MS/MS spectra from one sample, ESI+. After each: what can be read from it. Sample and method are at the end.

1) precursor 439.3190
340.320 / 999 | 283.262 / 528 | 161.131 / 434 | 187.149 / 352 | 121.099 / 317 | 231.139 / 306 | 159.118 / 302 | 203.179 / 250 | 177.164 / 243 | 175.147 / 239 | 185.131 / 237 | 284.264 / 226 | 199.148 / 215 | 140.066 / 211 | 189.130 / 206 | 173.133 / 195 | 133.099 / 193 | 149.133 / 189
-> Best ion formula, uncertain: C29H43O3+. RT = 4.5 min

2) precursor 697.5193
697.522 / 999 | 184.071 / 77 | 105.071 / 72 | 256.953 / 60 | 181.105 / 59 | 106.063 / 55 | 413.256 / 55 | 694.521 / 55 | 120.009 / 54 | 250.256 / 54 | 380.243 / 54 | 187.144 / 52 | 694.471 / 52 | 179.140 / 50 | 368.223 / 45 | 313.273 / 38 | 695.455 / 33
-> Best ion formula, uncertain: C37H75N2NaO6P+. This ion alone may not settle the call. RT = 4.8 min

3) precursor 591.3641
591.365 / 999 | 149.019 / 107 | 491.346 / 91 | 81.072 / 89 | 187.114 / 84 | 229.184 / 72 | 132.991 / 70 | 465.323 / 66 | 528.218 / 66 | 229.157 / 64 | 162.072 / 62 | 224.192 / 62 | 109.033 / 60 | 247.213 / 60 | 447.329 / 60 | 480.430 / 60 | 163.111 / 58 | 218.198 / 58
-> Best ion formula, uncertain: C35H52NaO6+. This ion alone may not settle the call. RT = 4.8 min

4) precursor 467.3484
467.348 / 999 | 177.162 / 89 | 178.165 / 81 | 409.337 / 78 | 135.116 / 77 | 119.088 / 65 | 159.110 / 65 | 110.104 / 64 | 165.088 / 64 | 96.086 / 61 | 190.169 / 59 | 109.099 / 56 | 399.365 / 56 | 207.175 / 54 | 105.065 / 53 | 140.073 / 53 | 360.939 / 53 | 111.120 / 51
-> Best ion formula, uncertain: C29H48NaO3+. RT = 4.9 min

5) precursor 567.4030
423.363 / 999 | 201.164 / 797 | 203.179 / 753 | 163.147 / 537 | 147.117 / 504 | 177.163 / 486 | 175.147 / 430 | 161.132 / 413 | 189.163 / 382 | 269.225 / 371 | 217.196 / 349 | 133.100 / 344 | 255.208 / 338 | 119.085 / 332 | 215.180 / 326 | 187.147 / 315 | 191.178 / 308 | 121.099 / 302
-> Best ion formula, uncertain: C36H55O5+. Estimated probability 0.88. RT = 5.3 min.
Assigned peaks: 119.085 C9H11+; 133.100 C10H13+; 147.117 C11H15+; 161.132 C12H17+; 163.147 C12H19+; 175.147 C13H19+; 177.163 C13H21+; 187.147 C14H19+; 189.163 C14H21+; 191.178 C14H23+; 201.164 C15H21+; 203.179 C15H23+; 215.180 C16H23+; 269.225 C20H29+
Possible structures for C36H56O6 [M+H-H2O]+ (probability): 0.14 CC1=C(O)C(=O)CC(OC2CC(C)(C)CC3C4=CCC5C6(C)CCC(O)C(C)(CO)C6CCC5(C)C4(C)CCC23C)O1; 0.86 none of these

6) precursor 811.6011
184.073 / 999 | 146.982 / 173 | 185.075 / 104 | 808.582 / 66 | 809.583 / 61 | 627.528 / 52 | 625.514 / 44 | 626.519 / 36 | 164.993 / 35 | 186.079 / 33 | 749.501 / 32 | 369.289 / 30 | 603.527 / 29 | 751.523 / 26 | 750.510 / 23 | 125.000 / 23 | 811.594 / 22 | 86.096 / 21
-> Probably PC 38:4, C46H84NO8P, as [M+H]+. The selected precursor is its M+1 isotope peak. Estimated probability 0.78. RT = 5.3 min

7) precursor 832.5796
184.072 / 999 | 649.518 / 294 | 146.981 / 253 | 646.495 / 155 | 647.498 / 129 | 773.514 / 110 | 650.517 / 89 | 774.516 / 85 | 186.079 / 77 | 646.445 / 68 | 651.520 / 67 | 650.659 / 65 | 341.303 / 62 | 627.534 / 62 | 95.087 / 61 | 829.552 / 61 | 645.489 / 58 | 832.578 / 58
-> A weak lead: PC 40:7, C48H82NO8P, [M+H]+. This scan alone may not settle the call. Estimated probability 0.66. RT = 5.6 min.
Assigned peaks: 184.072 C5H15NO4P+; 341.303 C21H41O3+; 646.495 C39H69NO4P+; 832.578 C48H83NO8P+ (precursor)

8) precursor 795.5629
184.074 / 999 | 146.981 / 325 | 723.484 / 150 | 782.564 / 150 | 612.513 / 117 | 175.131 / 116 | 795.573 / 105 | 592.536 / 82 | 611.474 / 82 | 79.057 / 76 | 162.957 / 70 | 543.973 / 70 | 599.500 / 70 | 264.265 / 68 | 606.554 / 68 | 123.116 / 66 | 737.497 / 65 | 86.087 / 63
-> C44H80N2O8P+; most likely C44H76NO8P as [M+NH4]+. No structure assigned. Likely class: Glycerophospholipids. Estimated probability 0.76. RT = 7.0 min.
Assigned peaks: 123.116 C9H15+; 184.074 C12H10NO+; 264.265 C18H34N+; 592.536 C34H75NO4P+

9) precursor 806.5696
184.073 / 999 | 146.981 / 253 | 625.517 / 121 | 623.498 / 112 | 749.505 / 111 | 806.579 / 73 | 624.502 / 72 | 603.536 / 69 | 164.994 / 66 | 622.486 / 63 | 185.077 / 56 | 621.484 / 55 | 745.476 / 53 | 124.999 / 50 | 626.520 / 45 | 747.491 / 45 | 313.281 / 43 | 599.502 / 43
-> C46H81NO8P+; most likely C46H80NO8P as [M+H]+. No structure assigned. Likely class: Glycerophospholipids. Estimated probability 0.90. RT = 7.2 min.
Assigned peaks: 124.999 C2H6O4P+; 164.994 C4H6O5P+; 184.073 C5H15NO4P+; 599.502 C39H67O4+; 747.491 C43H72O8P+; 749.505 C43H74O8P+

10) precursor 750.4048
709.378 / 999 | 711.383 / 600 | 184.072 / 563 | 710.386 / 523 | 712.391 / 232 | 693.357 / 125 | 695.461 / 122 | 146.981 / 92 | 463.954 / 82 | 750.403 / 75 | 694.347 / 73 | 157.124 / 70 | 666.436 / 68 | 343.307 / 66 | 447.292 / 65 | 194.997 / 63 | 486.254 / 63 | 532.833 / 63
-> Formula: undetermined. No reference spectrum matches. RT = 7.4 min

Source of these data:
Sample origin: Mus musculus
Instrument: impact
Study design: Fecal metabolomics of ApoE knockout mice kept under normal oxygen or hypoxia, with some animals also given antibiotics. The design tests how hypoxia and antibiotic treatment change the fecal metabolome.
Genotype: ApoE knockout
Material: feces
Study: ApoE-Knockout Mice Hypoxia Antibiotics
